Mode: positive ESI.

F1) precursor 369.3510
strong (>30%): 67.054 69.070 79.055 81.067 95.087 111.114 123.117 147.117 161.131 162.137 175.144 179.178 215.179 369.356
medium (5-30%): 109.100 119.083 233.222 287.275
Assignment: Low-mass fragments fit 161.131 C12H17+, 147.117 C11H15+, 123.117 C9H15+, 109.100 C8H13+, 79.055 C6H7+, 69.070 C5H9+, 67.054 C5H7+.

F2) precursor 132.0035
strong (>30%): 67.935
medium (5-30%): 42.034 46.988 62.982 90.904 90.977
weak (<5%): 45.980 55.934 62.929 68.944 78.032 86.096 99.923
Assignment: Reads as inorganic or metal-containing ion.

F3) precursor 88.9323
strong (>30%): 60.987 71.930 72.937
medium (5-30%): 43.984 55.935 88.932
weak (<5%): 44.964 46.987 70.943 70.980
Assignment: Reads as inorganic or metal-containing ion.

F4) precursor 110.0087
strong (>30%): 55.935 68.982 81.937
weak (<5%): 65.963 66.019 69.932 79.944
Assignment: Reads as inorganic or metal-containing ion.

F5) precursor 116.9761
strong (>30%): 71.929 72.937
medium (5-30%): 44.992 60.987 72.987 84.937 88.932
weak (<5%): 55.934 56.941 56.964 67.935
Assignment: Reads as inorganic or metal-containing ion.

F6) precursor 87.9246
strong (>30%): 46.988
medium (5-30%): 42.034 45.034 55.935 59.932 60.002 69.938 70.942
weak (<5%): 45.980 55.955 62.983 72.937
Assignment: Reads as inorganic or metal-containing ion.

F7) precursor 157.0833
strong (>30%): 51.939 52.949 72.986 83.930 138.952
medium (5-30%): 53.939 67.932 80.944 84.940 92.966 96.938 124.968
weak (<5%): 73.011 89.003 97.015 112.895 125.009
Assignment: Reads as inorganic or metal-containing ion.

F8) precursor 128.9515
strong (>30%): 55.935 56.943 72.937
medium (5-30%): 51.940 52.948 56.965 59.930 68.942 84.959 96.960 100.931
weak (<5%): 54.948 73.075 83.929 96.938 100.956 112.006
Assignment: Reads as inorganic or metal-containing ion.

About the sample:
Species: Homo sapiens
MS platform: 6545 Q-TOF LC/MS
Data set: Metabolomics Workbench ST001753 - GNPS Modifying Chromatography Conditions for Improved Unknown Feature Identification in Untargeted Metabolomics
Keywords: GNPS
Accession: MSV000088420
